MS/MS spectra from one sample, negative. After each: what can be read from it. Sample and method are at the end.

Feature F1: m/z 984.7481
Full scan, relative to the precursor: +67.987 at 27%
112.9846 11
283.2448 43 C21H31-
327.2341 100 C22H31O2-
375.2386 7
674.5160 13
984.7437 71 C59H103NO8P- precursor
-> Ion C59H103NO8P-, likely [M-H]- of C59H104NO8P; structure open. (p = 0.84). Elutes at 14.1 min. Energy setting: 25.
Possible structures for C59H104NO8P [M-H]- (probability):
CCC=CCC=CCC=CCC=CCC=CCC=CCCC(=O)OC(COC=CCCCCCCCCCCCCCC)COP(=O)(O)OCCNC(=O)CCCCCCCCCCCCCCC, p=30%
CCC=CCC=CCC=CCC=CCC=CCC=CCCC(=O)OC(COC=CCCCCCCCCCCCCCCCC)COP(=O)(O)OCCNC(=O)CCCCCCCCCCCCC, p=19%
CCC=CCC=CCC=CCC=CCC=CCC=CCCC(=O)OC(COCCCCCCCCCCCCCC)COP(=O)(O)OCCNC(=O)CCCCCCCC=CCCCCCCCC, p=3%
something else, p=48%

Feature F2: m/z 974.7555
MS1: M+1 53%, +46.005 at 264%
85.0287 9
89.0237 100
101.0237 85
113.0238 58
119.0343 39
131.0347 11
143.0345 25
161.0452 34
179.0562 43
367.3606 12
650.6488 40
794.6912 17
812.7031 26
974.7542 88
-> Ion formula C54H104NO13-; adduct and structure open. Elutes at 14.1 min. Energy setting: 25.

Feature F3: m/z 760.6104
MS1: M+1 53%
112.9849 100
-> Ion formula C44H83NNaO7-; adduct and structure open. This ion alone may not settle the call. Elutes at 14.1 min. Energy setting: 25.

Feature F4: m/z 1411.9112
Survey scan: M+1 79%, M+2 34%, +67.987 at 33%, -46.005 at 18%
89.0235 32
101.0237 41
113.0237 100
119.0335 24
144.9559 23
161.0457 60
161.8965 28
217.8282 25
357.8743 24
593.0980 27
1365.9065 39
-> Tentative composition C71H131N2O25-. This scan alone may not settle the call. Elutes at 14.1 min. Energy setting: 25.

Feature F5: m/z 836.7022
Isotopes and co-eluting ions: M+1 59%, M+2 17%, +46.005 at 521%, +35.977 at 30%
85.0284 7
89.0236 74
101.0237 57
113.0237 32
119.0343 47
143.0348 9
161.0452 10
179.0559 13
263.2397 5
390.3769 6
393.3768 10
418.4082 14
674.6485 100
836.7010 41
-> Ion C50H94NO8-, likely [M-H]- of C50H95NO8; structure open. Elutes at 14.1 min. Energy setting: 25.

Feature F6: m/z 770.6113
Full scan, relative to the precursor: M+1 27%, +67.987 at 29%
123.0114 7
255.2328 6
281.2496 100 C18H33O2-
295.2646 21 C19H35O2-
307.2626 5
309.2802 31 C20H37O2-
323.2971 40 C21H39O2-
337.3135 30
337.3553 5
351.3305 7
465.0385 5
517.6815 5
620.2746 5
770.6036 34 C44H85NO7P- precursor
-> Tentative composition C44H85NO7P-. (p = 0.65). Elutes at 14.1 min. Energy setting: 25.

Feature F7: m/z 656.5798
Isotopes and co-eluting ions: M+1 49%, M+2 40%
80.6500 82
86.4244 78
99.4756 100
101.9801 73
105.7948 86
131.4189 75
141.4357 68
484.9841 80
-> Tentative composition C40H79ClNO3-. This ion alone may not settle the call. Much of the strong signal is not assigned to this ion. Elutes at 14.1 min. Energy setting: 25.

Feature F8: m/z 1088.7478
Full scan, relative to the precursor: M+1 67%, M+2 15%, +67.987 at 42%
112.9850 100 C2F3O2-
374.2253 4
974.7485 19
1007.8439 5
-> Likely the lipid Hex2Cer 42:0;O2 (C54H105NO13, [M+CF3COO]-). This ion alone may not settle the call. (p = 0.86). Elutes at 14.1 min. Energy setting: 25.

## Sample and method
Species: Homo sapiens
MS platform: ABI Sciex 6600 TripleTOF
Genotype: wild type
Material: Cultured cells
Strain: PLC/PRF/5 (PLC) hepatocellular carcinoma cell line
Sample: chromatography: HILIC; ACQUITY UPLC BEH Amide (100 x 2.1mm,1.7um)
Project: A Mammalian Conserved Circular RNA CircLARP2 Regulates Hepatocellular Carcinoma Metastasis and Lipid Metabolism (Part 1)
